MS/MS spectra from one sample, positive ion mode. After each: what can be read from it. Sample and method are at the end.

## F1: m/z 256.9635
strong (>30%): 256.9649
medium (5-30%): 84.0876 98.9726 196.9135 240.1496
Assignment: Reads as inorganic or metal-containing ion. Confidence 0.65. Eluted at 1.0 min.

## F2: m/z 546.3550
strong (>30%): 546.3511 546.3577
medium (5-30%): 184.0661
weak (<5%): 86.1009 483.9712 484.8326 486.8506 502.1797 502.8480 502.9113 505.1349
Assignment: A weak lead: LPC 20:3, C28H52NO7P, [M+H]+. Eluted at 2.5 min.

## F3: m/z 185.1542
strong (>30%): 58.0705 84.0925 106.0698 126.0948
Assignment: Best ion formula, uncertain: C11H21O2+. Eluted at 6.9 min.

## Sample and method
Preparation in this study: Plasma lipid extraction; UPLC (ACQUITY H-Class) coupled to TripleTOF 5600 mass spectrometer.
Run type: pooled QC
Dataset: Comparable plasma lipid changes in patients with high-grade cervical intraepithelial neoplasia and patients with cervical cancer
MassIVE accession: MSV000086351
